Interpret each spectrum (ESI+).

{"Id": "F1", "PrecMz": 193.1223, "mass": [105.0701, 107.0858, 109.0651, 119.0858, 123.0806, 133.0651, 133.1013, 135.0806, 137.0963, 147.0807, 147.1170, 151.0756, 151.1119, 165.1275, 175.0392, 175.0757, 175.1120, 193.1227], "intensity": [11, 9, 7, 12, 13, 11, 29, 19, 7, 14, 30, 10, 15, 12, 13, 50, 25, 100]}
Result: Ion formula C12H17O2+; adduct and structure open. Estimated probability 1.00. Retention 13.1 min.
Annotated peaks: 105.0701 C8H9+ loss of C4H8O2; 107.0858 C8H11+ loss of C4H6O2; 109.0651 C7H9O+ loss of C5H8O; 119.0858 C9H11+ loss of C3H6O2; 123.0806 C8H11O+ loss of C4H6O; 133.0651 C9H9O+ loss of C3H8O; 133.1013 C10H13+ loss of C2H4O2; 135.0806 C9H11O+ loss of C3H6O; 137.0963 C9H13O+ loss of C3H4O; 147.0807 C10H11O+ loss of C2H6O; 147.1170 C11H15+ loss of CH2O2; 151.0756 C9H11O2+ loss of C3H6; 151.1119 C10H15O+ loss of C2H2O; 165.1275 C11H17O+ loss of CO; 175.1120 C12H15O+ loss of H2O; 193.1227 C12H17O2+ precursor

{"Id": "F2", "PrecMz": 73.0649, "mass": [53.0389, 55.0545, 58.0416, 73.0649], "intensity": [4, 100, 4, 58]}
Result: Ion C4H9O+, likely [M+H]+ of C4H8O; structure open. Estimated probability 0.95. Retention 13.1 min.
Candidates for C4H8O [M+H]+, with the chance of each: Butanone, CCC(C)=O, p=47%; 2-methylpropanal, CC(C)C=O, p=11%; not listed, p=42%
Annotated peaks: 55.0545 C4H7+ loss of H2O; 73.0649 C4H9O+ precursor

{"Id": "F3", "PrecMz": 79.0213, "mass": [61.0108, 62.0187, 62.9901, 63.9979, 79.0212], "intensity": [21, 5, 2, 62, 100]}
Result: Best structure, with high confidence: Dimethyl sulfoxide, C[S+](C)[O-] (C2H6OS, [M+H]+). Estimated probability 0.90. Retention 13.1 min.
Candidates for C2H6OS [M+H]+, with the chance of each: Dimethyl sulfoxide, C[S+](C)[O-], p=90%; not listed, p=10%
Annotated peaks: 61.0108 C2H5S+ loss of H2O; 79.0212 C2H7OS+ precursor

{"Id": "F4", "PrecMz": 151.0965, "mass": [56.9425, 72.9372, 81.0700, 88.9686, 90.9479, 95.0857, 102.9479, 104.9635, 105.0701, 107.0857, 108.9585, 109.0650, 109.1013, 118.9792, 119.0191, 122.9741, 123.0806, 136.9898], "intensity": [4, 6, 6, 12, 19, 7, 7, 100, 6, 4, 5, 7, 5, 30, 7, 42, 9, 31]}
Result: Ion C6H15O4+, likely [M+H]+ of C6H14O4; structure open. Much of the strong signal is not assigned to this ion. Retention 13.2 min.

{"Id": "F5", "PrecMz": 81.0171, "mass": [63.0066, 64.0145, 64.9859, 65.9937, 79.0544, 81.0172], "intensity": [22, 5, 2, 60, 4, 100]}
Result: Precursor loses H2O to 63.0066. Retention 13.2 min.

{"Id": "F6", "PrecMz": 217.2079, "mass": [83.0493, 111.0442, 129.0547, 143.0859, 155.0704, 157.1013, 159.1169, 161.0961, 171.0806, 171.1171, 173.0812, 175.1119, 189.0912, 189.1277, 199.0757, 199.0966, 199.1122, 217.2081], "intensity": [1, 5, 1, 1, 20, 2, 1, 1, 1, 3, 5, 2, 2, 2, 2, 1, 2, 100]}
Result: Unassigned. Retention 13.2 min.

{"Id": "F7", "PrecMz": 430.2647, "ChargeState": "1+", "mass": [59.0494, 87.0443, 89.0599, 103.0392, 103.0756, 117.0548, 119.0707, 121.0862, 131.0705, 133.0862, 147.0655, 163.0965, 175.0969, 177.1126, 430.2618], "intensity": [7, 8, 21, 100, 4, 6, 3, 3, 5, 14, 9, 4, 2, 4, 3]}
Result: Tentatively CCOC(=O)COCCOCCOCCOCCOCCOCCOCCO (C18H36O10, [M+NH4]+). Estimated probability 0.69. Retention 13.2 min.
Candidates for C18H36O10 [M+NH4]+, with the chance of each: CCOC(=O)COCCOCCOCCOCCOCCOCCOCCO, p=69%; COC(=O)CCOCCOCCOCCOCCOCCOCCOCCO, p=5%; not listed, p=26%
Annotated peaks: 59.0494 C3H7O+; 87.0443 C4H7O2+; 89.0599 C4H9O2+; 103.0392 C4H7O3+; 103.0756 C5H11O2+; 117.0548 C5H9O3+; 131.0705 C6H11O3+; 133.0862 C6H13O3+; 147.0655 C6H11O4+; 430.2618 C18H40NO10+ precursor

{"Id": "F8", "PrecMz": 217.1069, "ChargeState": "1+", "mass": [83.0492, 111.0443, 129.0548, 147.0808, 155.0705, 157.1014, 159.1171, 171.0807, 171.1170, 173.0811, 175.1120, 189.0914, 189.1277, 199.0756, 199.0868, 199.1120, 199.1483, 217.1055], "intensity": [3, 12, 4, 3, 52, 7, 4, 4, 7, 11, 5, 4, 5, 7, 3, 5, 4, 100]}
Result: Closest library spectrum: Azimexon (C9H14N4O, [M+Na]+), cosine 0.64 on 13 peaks; too weak to name it. Tentative formulas, best first: C10H17O5+ 0.68. If right, neutral C10H16O5, [M+H]+. If C10H17O5+: peaks explained: 173.0811 C8H13O4+, 155.0705 C8H11O3+, 129.0548 C6H9O3+, 111.0443 C6H7O2+, 83.0492 C5H7O+. Retention 13.3 min.

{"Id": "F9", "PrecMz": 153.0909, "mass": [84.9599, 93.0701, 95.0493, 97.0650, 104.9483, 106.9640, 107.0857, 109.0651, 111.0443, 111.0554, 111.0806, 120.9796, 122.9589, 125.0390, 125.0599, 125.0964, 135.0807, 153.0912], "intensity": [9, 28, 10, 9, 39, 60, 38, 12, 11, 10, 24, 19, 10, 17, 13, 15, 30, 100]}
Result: Ion formula C9H13O2+; adduct and structure open. Estimated probability 0.96. Retention 13.3 min.
Annotated peaks: 93.0701 C7H9+ loss of C2H4O2; 95.0493 C6H7O+ loss of C3H6O; 97.0650 C6H9O+ loss of C3H4O; 107.0857 C8H11+ loss of CH2O2; 109.0651 C7H9O+ loss of C2H4O; 111.0443 C6H7O2+ loss of C3H6; 111.0806 C7H11O+ loss of C2H2O; 125.0599 C7H9O2+ loss of C2H4; 125.0964 C8H13O+ loss of CO; 135.0807 C9H11O+ loss of H2O; 153.0912 C9H13O2+ precursor

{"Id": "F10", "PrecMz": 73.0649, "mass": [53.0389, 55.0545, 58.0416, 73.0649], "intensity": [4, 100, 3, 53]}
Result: Ion C4H9O+, likely [M+H]+ of C4H8O; structure open. Likely class: Organooxygen compounds. Estimated probability 0.95. Retention 13.3 min.
Candidates for C4H8O [M+H]+, with the chance of each: Butanone, CCC(C)=O, p=47%; 2-methylpropanal, CC(C)C=O, p=11%; not listed, p=42%
Annotated peaks: 55.0545 C4H7+ loss of H2O; 73.0649 C4H9O+ precursor

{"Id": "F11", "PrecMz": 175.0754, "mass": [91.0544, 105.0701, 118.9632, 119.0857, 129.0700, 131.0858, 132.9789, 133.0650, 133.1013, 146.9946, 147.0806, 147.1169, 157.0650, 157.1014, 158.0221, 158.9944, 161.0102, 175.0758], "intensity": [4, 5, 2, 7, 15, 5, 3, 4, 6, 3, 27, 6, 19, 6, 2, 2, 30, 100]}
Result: Ion formula C11H11O2+; adduct and structure open. Estimated probability 1.00. Retention 13.3 min.
Annotated peaks: 91.0544 C7H7+ loss of C4H4O2; 105.0701 C8H9+ loss of C3H2O2; 119.0857 C9H11+ loss of C2O2; 129.0700 C10H9+ loss of CH2O2; 131.0858 C10H11+ loss of CO2; 133.0650 C9H9O+ loss of C2H2O; 147.0806 C10H11O+ loss of CO; 157.0650 C11H9O+ loss of H2O; 175.0758 C11H11O2+ precursor

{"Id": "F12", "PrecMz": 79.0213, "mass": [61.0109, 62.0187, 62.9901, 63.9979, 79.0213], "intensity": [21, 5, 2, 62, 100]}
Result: Best structure, with high confidence: Dimethyl sulfoxide, C[S+](C)[O-] (C2H6OS, [M+H]+). Estimated probability 0.90. Retention 13.3 min.
Candidates for C2H6OS [M+H]+, with the chance of each: Dimethyl sulfoxide, C[S+](C)[O-], p=90%; not listed, p=10%
Annotated peaks: 61.0109 C2H5S+ loss of H2O; 79.0213 C2H7OS+ precursor

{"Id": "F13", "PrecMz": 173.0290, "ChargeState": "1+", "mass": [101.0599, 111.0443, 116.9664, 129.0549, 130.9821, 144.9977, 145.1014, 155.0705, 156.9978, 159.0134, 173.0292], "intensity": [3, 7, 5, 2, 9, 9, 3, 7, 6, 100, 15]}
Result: No confident match or formula. Retention 13.3 min.

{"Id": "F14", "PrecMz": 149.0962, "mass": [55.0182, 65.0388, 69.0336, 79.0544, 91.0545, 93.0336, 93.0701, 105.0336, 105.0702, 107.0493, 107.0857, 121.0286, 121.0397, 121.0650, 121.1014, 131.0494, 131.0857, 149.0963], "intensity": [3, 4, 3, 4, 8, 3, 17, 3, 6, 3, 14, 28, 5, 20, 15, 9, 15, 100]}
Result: Ion formula C10H13O+; adduct and structure open. Estimated probability 1.00. Retention 13.4 min.
Annotated peaks: 55.0182 C3H3O+ loss of C7H10; 65.0388 C5H5+ loss of C5H8O; 69.0336 C4H5O+ loss of C6H8; 79.0544 C6H7+ loss of C4H6O; 91.0545 C7H7+ loss of C3H6O; 93.0336 C6H5O+ loss of C4H8; 93.0701 C7H9+ loss of C3H4O; 105.0336 C7H5O+ loss of C3H8; 105.0702 C8H9+ loss of C2H4O; 107.0493 C7H7O+ loss of C3H6; 107.0857 C8H11+ loss of C2H2O; 121.0650 C8H9O+ loss of C2H4; 121.1014 C9H13+ loss of CO; 131.0857 C10H11+ loss of H2O; 149.0963 C10H13O+ precursor

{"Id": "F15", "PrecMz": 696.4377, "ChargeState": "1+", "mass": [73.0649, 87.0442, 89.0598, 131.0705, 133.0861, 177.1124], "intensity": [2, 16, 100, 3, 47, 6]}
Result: Likely HO-PEG15-OH, OCCOCCOCCOCCOCCOCCOCCOCCOCCOCCOCCOCCOCCOCCOCCO (C30H62O16, [M+NH4]+). Estimated probability 0.89. Retention 13.4 min.
Candidates for C30H62O16 [M+NH4]+, with the chance of each: HO-PEG15-OH, OCCOCCOCCOCCOCCOCCOCCOCCOCCOCCOCCOCCOCCOCCOCCO, p=89%; not listed, p=11%
Annotated peaks: 87.0442 C4H7O2+; 89.0598 C4H9O2+ (piece *CCOCCO); 133.0861 C6H13O3+ (piece *CCOCCOCCO); 177.1124 C8H17O4+ (piece *CCOCCOCCOCCO)

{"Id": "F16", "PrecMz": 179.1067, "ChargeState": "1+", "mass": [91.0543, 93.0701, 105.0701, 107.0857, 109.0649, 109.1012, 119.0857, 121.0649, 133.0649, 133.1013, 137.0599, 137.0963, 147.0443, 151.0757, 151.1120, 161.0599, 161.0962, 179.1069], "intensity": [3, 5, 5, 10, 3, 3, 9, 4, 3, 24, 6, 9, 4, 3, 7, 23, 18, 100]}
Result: Ion C11H15O2+, likely [M+H]+ of C11H14O2; structure open. Estimated probability 0.76. Retention 13.4 min.
Candidates, with the chance of each: Loliolide, CC1(C)CC(O)CC2(C)OC(=O)C=C12 as [M+H-H2O]+, p=19%; 4a,7-dimethyl-6,8a-dihydro-5H-chromen-2-one, CC1=CC2OC(=O)C=CC2(C)CC1 as [M+H]+, p=4%; not listed, p=77%
Annotated peaks: 91.0543 C7H7+ loss of C4H8O2; 93.0701 C7H9+ loss of C4H6O2; 105.0701 C8H9+ loss of C3H6O2; 107.0857 C8H11+ loss of C3H4O2; 109.0649 C7H9O+ loss of C4H6O; 109.1012 C8H13+ loss of C3H2O2; 119.0857 C9H11+ loss of C2H4O2; 121.0649 C8H9O+ loss of C3H6O; 133.0649 C9H9O+ loss of C2H6O; 133.1013 C10H13+ loss of CH2O2; 137.0599 C8H9O2+ loss of C3H6; 137.0963 C9H13O+ loss of C2H2O; 151.0757 C9H11O2+ loss of C2H4; 151.1120 C10H15O+ loss of CO; 161.0962 C11H13O+ loss of H2O; 179.1069 C11H15O2+ precursor

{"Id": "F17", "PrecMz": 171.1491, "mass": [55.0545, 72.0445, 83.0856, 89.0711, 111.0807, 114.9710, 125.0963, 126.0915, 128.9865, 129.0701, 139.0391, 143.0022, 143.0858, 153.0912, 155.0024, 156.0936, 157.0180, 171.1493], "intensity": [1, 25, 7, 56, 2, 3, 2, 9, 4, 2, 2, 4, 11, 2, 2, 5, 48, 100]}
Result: Tentatively 3-Cyclohexyl-1,1-dimethylurea, CN(C)C(=O)NC1CCCCC1 (C9H18N2O, [M+H]+). Estimated probability 0.52. Retention 13.4 min.
Candidates for C9H18N2O [M+H]+, with the chance of each: 3-Cyclohexyl-1,1-dimethylurea, CN(C)C(=O)NC1CCCCC1, p=52%; not listed, p=48%
Annotated peaks: 72.0445 C3H6NO+ loss of C6H13N; 83.0856 C6H11+ loss of C3H8N2O; 89.0711 C3H9N2O+ loss of C6H10; 126.0915 C7H12NO+ loss of C2H7N; 171.1493 C9H19N2O+ precursor

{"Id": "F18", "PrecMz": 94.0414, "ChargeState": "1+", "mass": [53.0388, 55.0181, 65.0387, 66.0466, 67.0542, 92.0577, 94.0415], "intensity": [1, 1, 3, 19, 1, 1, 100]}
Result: Precursor loses CO to 66.0466. Fragments with one fitting formula: 65.0387 C5H5+. Retention 13.4 min.

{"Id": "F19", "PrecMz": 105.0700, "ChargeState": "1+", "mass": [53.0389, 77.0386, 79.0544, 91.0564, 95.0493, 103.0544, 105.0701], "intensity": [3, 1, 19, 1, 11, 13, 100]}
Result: Ion formula C8H9+; adduct and structure open. Retention 13.4 min.

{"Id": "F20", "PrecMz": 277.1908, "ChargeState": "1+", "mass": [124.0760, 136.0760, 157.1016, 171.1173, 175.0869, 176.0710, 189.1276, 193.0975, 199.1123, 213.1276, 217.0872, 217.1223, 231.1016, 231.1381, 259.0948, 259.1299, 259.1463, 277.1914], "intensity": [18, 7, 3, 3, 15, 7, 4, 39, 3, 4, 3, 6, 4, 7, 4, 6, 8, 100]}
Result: Reads as calcium adduct ion (CaC10H29N4O2+). Estimated probability 0.55. Retention 13.5 min.

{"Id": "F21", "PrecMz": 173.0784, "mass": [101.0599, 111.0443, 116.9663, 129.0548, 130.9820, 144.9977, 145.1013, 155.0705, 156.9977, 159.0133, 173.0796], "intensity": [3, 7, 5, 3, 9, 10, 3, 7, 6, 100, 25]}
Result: Best ion formula, uncertain: C6H14NaO4+. Another ion of the same compound would help confirm this. Much of the strong signal is not assigned to this ion. Retention 13.5 min.

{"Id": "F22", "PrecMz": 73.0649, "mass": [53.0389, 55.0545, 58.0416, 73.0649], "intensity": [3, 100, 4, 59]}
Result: Ion C4H9O+, likely [M+H]+ of C4H8O; structure open. Estimated probability 0.95. Retention 13.5 min.
Candidates for C4H8O [M+H]+, with the chance of each: Butanone, CCC(C)=O, p=47%; 2-methylpropanal, CC(C)C=O, p=11%; not listed, p=42%
Annotated peaks: 55.0545 C4H7+ loss of H2O; 73.0649 C4H9O+ precursor

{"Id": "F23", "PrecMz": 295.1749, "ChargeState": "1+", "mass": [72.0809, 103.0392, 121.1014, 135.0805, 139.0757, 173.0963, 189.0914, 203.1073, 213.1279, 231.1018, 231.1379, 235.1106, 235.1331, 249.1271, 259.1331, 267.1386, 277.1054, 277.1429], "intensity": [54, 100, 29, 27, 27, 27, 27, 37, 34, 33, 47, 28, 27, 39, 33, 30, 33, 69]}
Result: Fragments with one fitting formula: 103.0392 C4H7O3+, 72.0809 C4H10N+. Retention 13.5 min.

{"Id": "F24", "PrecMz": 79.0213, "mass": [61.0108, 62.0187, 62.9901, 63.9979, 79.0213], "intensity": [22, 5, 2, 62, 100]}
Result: Best structure, with high confidence: Dimethyl sulfoxide, C[S+](C)[O-] (C2H6OS, [M+H]+). Estimated probability 0.90. Retention 13.5 min.
Candidates for C2H6OS [M+H]+, with the chance of each: Dimethyl sulfoxide, C[S+](C)[O-], p=90%; not listed, p=10%
Annotated peaks: 61.0108 C2H5S+ loss of H2O; 79.0213 C2H7OS+ precursor

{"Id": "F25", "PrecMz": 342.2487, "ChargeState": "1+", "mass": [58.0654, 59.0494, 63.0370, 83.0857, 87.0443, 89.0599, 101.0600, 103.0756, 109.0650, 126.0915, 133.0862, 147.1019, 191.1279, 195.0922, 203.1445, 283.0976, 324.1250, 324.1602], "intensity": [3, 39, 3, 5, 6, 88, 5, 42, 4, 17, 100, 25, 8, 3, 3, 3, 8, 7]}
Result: Ion C15H36NO7+, likely [M+NH4]+ of C15H32O7; structure open. Likely class: Organooxygen compounds. Estimated probability 0.89. Retention 13.5 min.
Candidates for C15H32O7 [M+NH4]+, with the chance of each: CC(CO)OCC(C)OCC(C)OCCOCCOCCO (in silico), p=6%; CC(O)COC(C)COC(C)COCCOCCOCCO (in silico), p=6%; CCOCCOCCOCCOCCOCCOCCOC, p=6%; not listed, p=82%
Annotated peaks: 59.0494 C3H7O+; 83.0857 C6H11+; 87.0443 C4H7O2+; 89.0599 C4H9O2+; 101.0600 C5H9O2+; 103.0756 C5H11O2+; 133.0862 C6H13O3+; 147.1019 C7H15O3+

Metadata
Mass spectrometer: Q Exactive HF
Material: river surface water
Setting: river, Luxembourg monitoring
Method: LC-HRMS Q Exactive HF, positive mode
Extract: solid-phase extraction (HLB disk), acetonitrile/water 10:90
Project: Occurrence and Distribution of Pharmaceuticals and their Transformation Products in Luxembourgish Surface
